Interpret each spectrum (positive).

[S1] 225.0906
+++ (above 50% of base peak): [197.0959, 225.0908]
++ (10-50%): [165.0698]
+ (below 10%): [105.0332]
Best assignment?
[M+H-H2O]+ of C15H14O3; best candidate, uncertain: methyl 2-hydroxy-2,2-diphenylacetate, COC(=O)C(O)(c1ccccc1)c1ccccc1. Estimated probability 0.69. It comes off at 4.4 min.
Annotated peaks: 105.0332: C7H5O+ | 165.0698: C13H9+ (C2H4O2 lost) | 197.0959: C14H13O+ (CO lost) | 225.0908: precursor
Candidates for C15H14O3 [M+H-H2O]+, with the chance of each: methyl 2-hydroxy-2,2-diphenylacetate, COC(=O)C(O)(c1ccccc1)c1ccccc1 (69%) | other (31%)

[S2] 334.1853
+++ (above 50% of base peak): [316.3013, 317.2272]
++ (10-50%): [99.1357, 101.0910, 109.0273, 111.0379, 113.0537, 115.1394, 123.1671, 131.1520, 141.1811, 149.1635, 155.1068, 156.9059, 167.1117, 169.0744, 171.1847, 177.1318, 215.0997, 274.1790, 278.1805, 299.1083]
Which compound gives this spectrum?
The ion is C15H28NO7+. A better scan would help confirm this. Some main peaks are unassigned, so the spectrum may be mixed. It comes off at 4.7 min.

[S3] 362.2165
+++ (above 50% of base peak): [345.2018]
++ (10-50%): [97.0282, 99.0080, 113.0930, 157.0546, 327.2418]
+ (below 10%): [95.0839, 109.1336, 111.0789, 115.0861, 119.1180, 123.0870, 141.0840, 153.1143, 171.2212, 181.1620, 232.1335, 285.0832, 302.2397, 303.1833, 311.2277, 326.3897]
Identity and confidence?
The ion is C17H32NO7+. A better scan would help confirm this. It comes off at 4.3 min.

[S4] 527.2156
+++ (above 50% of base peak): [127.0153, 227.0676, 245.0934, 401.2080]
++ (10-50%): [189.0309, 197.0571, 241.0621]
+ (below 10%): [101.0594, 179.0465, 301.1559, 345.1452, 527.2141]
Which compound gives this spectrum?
Ion C22H41O10P2+, likely [M+H]+ of C22H40O10P2; structure open. Estimated probability 0.81. It comes off at 4.5 min.
Annotated peaks: 127.0153: C2H8O4P+ | 179.0465: C6H12O4P+ | 189.0309: C7H10O4P+ | 197.0571: C6H14O5P+ | 227.0676: C7H16O6P+ | 241.0621: C11H14O4P+ | 245.0934: C11H18O4P+ | 401.2080: C20H34O6P+ | 527.2141: precursor
Candidates for C22H40O10P2 [M+H]+, with the chance of each: COP(=O)(OC)OCC(CO)(CO)COP(=O)(OC)Oc1ccc(C(C)(C)C)cc1C(C)(C)C (in silico) (14%) | other (86%)

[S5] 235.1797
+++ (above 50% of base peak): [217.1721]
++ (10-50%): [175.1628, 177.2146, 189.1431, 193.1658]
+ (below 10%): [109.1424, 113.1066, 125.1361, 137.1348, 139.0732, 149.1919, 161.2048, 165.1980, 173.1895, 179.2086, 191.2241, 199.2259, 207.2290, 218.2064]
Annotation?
Ion formula probably C14H23N2O+. A better scan would help confirm this. It comes off at 4.3 min.

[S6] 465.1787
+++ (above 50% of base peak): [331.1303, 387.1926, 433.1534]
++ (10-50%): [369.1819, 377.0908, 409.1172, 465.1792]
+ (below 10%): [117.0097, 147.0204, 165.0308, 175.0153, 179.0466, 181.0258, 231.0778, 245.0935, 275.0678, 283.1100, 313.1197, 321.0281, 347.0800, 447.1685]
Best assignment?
Neutral losses: CH4O to 433.1534, C4H8 to 409.1172. Candidate ion formulas, none certain: C20H35O8P2+ (score 0.66, explains 100%). If right, neutral C20H34O8P2, [M+H]+. If C20H35O8P2+: fragment formulas: 447.1685 C20H33O7P2+, 433.1534 C19H31O7P2+, 409.1172 C16H27O8P2+, 377.0908 C15H23O7P2+, 369.1819 C19H30O5P+, 321.0281 C11H15O7P2+, 313.1197 C15H22O5P+, 181.0258 C5H10O5P+. It comes off at 4.2 min.

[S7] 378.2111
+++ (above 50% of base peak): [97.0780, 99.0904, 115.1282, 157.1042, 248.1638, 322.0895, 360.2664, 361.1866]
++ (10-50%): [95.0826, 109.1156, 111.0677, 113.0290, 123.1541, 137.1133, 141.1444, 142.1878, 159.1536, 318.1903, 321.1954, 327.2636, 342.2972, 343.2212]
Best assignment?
Ion formula probably C17H32NO8+. A better scan would help confirm this. It comes off at 4.2 min.

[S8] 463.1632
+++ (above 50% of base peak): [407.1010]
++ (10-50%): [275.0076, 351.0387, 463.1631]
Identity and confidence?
Neutral losses: C4H8 to 407.1010. Candidate ion formulas, none certain: C20H33O8P2+ (score 0.39, explains 100%). It comes off at 4.5 min.

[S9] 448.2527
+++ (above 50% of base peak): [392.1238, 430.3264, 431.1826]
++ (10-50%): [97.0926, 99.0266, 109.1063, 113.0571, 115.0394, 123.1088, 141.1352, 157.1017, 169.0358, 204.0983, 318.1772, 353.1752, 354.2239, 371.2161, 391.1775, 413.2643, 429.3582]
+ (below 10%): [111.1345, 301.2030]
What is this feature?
Fragments with one fitting formula: 115.0394 C5H7O3+. It comes off at 4.9 min.

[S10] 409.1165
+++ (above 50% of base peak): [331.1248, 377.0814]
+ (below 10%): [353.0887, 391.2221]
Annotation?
Likely metal adduct ion. A better scan would help confirm this. Estimated probability 0.79. It comes off at 4.3 min.

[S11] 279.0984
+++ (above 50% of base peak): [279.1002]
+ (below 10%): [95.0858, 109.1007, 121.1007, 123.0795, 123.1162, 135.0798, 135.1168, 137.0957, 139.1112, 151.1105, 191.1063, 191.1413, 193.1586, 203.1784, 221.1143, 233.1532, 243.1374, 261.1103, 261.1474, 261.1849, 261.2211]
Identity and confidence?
Fragments with one fitting formula: 139.1112 C9H15O+, 137.0957 C9H13O+, 135.1168 C10H15+, 123.1162 C9H15+, 121.1007 C9H13+, 109.1007 C8H13+, 95.0858 C7H11+. It comes off at 4.4 min.

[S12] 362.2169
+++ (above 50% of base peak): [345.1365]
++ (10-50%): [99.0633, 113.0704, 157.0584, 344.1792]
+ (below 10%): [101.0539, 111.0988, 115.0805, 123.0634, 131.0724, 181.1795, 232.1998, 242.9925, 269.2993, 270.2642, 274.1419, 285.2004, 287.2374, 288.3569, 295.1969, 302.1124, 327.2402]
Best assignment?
Ion formula probably C17H32NO7+. A better scan would help confirm this. Some main peaks are unassigned, so the spectrum may be mixed. It comes off at 4.7 min.

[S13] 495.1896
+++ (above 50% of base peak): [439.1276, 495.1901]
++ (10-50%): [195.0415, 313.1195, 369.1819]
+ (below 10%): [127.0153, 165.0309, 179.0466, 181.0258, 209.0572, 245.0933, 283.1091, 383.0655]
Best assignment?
Neutral losses: C4H8 to 439.1276. Candidate ion formulas, none certain: C21H37O9P2+ (score 0.85, explains 100%). If right, neutral C21H36O9P2, [M+H]+. If C21H37O9P2+: peaks explained: 439.1276 C17H29O9P2+, 383.0655 C13H21O9P2+, 369.1819 C19H30O5P+, 313.1195 C15H22O5P+, 283.1091 C14H20O4P+, 245.0933 C11H18O4P+, 195.0415 C6H12O5P+, 181.0258 C5H10O5P+, 165.0309 C5H10O4P+. It comes off at 4.4 min.

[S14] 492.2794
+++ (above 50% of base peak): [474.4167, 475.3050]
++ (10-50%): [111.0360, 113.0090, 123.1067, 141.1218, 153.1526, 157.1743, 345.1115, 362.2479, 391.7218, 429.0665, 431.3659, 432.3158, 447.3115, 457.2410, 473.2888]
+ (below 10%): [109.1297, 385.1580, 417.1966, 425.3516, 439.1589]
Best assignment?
The ion is C23H42NO10+. A better scan would help confirm this. It comes off at 4.9 min.

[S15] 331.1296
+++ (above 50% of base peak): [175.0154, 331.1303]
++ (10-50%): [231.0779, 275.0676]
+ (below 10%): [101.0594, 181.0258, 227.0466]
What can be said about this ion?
Ion formula probably C15H24O6P+. Estimated probability 0.50. It comes off at 4.5 min.
Annotated peaks: 101.0594: C5H9O2+ | 175.0154: C6H8O4P+ | 227.0466: C10H12O4P+ | 231.0779: C10H16O4P+ | 275.0676: C11H16O6P+ (C4H8 lost) | 331.1303: precursor
Candidates for C15H23O6P [M+H]+, with the chance of each: CCCCOP(=O)(OCC1(CO)COC1)Oc1ccccc1 (in silico) (15%) | other (85%)

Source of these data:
Acquired on: LTQ Velos ETD
Sample: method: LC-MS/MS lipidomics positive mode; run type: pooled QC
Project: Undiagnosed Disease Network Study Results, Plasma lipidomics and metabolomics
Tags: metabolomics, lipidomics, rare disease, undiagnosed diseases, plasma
